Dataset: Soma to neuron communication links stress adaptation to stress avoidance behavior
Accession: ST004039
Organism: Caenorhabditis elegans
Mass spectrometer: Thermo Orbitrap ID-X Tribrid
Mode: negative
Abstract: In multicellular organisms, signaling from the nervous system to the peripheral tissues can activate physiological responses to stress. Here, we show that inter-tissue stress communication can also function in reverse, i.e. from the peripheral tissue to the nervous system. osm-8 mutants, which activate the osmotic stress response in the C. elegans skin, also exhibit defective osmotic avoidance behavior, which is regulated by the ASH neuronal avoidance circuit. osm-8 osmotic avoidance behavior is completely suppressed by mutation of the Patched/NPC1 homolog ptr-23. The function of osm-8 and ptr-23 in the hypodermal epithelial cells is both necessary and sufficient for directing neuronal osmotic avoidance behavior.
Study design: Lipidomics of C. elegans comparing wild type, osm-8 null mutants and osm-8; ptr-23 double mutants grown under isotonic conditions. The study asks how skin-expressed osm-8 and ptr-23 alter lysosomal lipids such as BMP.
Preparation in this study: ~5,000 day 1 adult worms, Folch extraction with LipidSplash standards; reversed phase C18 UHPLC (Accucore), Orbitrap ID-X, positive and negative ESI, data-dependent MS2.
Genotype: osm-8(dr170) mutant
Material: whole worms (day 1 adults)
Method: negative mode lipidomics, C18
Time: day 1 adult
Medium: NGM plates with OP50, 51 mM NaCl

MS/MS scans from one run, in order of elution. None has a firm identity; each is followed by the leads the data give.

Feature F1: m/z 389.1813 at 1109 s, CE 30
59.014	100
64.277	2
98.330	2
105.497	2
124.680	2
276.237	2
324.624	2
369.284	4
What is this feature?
Composition C18H29O9-; not identified further. The spectrum may be mixed.
Annotated peaks: 59.014: C2H3O2-

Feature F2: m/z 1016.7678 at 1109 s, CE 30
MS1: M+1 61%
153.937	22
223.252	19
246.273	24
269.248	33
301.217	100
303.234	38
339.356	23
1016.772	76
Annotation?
[M-H]- of C60H108NO9P; a weak lead is CCC=CCC=CCC=CCC=CCC=CCCCC(=O)OC(COC(=O)CCCCCCCCCCCCCCCC)COP(=O)(O)OCCNC(=O)CCCCCCCCCCCCCCCCC or something close to it.
Possible structures for C60H108NO9P [M-H]- (probability): CCC=CCC=CCC=CCC=CCC=CCCCC(=O)OC(COC(=O)CCCCCCCCCCCCCCCC)COP(=O)(O)OCCNC(=O)CCCCCCCCCCCCCCCCC 0.37 | CCC=CCC=CCC=CCC=CCC=CCCCC(=O)OCC(COP(=O)(O)OCCNC(=O)CCCCCCCCCCCCCCCCC)OC(=O)CCCCCCCCCCCCCCCC 0.17 | CCC=CCC=CCC=CCC=CCC=CCCCC(=O)OCC(COP(=O)(O)OCCNC(=O)CCCCCCCCCCCCCCC)OC(=O)CCCCCCCCCCCCCCCCCC 0.05 | CCC=CCC=CCC=CCC=CCC=CCCCC(=O)OCC(COP(=O)(O)OCCNC(=O)CCCCCCCCCCCCC)OC(=O)CCCCCCCCCCCCCCCCCCCC 0.04 | not listed 0.37
Annotated peaks: 1016.772: precursor | 303.234: C20H31O2- | 301.217: C20H29O2- | 269.248: C17H33O2-

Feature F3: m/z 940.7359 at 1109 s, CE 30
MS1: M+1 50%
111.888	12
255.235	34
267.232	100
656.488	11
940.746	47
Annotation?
Tentative composition C54H103NO9P-.
Annotated peaks: 940.746: precursor | 656.488: C33H71NO9P- | 267.232: C17H31O2-

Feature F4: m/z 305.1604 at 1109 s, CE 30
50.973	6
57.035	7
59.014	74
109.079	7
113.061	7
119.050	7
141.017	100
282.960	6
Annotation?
Tentative composition C14H25O7-. This scan alone may not settle the call. Much of the strong signal is not assigned to this ion. The spectrum may be mixed.

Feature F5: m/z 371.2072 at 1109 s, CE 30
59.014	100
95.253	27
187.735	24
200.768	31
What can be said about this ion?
Composition C19H31O7-; not identified further. This scan alone may not settle the call. The spectrum may be mixed.
Annotated peaks: 59.014: C2H3O2-

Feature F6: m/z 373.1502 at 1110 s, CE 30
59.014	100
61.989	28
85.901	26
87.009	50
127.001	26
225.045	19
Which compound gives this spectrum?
Tentative composition C17H25O9-. This scan alone may not settle the call. The spectrum may be mixed.
Annotated peaks: 87.009: C3H3O3- | 59.014: C2H3O2-

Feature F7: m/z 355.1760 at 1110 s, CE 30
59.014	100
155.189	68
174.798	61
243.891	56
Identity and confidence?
Tentative composition C18H27O7-. This ion alone may not settle the call. The spectrum may be mixed.

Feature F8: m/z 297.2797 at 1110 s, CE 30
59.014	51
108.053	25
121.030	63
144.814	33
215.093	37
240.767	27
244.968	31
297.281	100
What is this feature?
Tentative composition C19H37O2-. This scan alone may not settle the call. The spectrum may be mixed.
